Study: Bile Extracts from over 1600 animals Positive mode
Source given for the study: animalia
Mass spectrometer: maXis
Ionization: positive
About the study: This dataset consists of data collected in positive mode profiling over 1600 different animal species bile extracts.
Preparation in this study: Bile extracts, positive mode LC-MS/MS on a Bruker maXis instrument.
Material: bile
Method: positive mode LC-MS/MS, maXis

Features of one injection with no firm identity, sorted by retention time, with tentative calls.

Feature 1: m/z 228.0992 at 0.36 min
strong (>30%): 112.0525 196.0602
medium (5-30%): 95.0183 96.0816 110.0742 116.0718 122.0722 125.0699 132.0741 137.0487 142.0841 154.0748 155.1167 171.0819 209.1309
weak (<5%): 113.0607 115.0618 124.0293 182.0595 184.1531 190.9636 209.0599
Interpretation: By mass alone: 116.0718 C5H10NO2+, 96.0816 C6H10N+. No confident formula. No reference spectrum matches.

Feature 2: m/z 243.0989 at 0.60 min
strong (>30%): 110.0272 112.0526 127.0518 [C5H7N2O2+ (C5H8O3 lost)]
medium (5-30%): 97.0330 102.0577 109.0448 110.0001 116.0745 126.0739 127.0130 [C4H3N2O3+ (C6H12O2 lost)] 128.0202 128.0607 168.0590 181.0777 181.0970 [C9H13N2O2+ (CH2O3 lost)] 189.9162 226.1524 241.1485
weak (<5%): 120.0813 [C8H10N+ (C2H5NO5 lost)] 131.0692 [C6H11O3+ (C4H4N2O2 lost)] 137.0192 [C2H5N2O5+ (C8H10 lost)] 220.0501
Interpretation: Likely formula C10H14N2O5 ([M+H]+, ion C10H15N2O5+). (p = 0.71).
Structure candidates for C10H14N2O5 [M+H]+, most likely first: Thymidine, Cc1cn(C2CC(O)C(CO)O2)c(=O)[nH]c1=O: 10% | 5-Methyl-3-deoxyuridine, Cc1cn(C2OC(CO)CC2O)c(=O)[nH]c1=O: 6% | none of these: 84%

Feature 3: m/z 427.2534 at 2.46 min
strong (>30%): 229.1543 [C11H21N2O3+ (C9H14N2O3 lost)]
medium (5-30%): 111.0765 171.1139 [C8H15N2O2+] 173.0934 [C7H13N2O3+] 187.1059 [C8H15N2O3+] 199.1101 209.0873 [C5H13N4O5+] 215.1087 [C14H15O2+] 215.1422 [C15H19O+] 230.1588
weak (<5%): 112.0418 116.0705 130.0527 167.0230 178.1643 181.1002 211.1472 [C16H19+] 225.0560 237.1318 [C10H21O6+ (C10H14N4 lost)] 244.1238 266.9996 330.1916
Interpretation: Best ion formula, uncertain: C20H35N4O6+. Another ion of the same compound would help confirm this. (p = 0.52)

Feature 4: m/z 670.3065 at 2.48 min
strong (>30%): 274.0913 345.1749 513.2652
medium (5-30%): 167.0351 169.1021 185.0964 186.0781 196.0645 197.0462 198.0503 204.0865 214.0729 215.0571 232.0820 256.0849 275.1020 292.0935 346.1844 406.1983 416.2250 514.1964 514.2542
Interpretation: Formula candidates: C32H48NO14+, score 0.19. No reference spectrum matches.

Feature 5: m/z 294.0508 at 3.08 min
strong (>30%): 266.0555 [C14H8N3O3+ (CO lost)]
medium (5-30%): 195.0561 [C12H7N2O+ (C3HNO3 lost)] 196.0528 222.0699 248.0448 250.0672 267.0638
weak (<5%): 97.0389 111.0616 121.0695 159.1156 170.0911 177.0459 184.0975 197.0689 215.0734 220.0531 229.0998 233.0505 234.0274 249.1616 294.0494 [C15H8N3O4+ (precursor)]
Interpretation: Likely formula C15H7N3O4 ([M+H]+, ion C15H8N3O4+). (p = 0.78).
Structure candidates for C15H7N3O4 [M+H]+, most likely first: O=C1C(=O)c2c(nc3c(C(=O)O)cccn23)-c2ncccc21: 35% | none of these: 65%

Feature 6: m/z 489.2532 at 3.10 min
strong (>30%): 201.1241 [C9H17N2O3+]
medium (5-30%): 132.1004 156.1016 [C8H14NO2+] 197.1291 [C10H17N2O2+] 202.1289 229.1182 [C10H17N2O4+] 243.1306 [C6H19N4O6+]
weak (<5%): 102.0603 110.0738 129.0641 141.0750 141.1004 183.1124 187.1440 198.1322 215.1373 225.1226 244.1262 261.1468
Interpretation: Best ion formula, uncertain: C21H37N4O9+. (p = 0.55)

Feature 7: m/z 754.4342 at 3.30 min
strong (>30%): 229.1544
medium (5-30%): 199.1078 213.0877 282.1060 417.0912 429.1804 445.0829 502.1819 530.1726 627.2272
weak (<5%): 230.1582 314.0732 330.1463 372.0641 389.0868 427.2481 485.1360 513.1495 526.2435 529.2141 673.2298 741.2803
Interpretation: No confident formula. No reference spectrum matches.

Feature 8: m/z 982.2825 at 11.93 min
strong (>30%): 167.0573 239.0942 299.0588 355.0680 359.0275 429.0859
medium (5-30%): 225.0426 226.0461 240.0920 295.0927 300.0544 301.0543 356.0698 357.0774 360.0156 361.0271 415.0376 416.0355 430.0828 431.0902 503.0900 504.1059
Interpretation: Likely siloxane background ion. (p = 0.95)

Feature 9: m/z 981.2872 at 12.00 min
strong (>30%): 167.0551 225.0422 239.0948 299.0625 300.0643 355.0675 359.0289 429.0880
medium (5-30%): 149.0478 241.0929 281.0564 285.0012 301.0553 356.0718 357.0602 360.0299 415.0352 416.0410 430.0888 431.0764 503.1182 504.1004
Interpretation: Likely siloxane background ion. (p = 0.95)
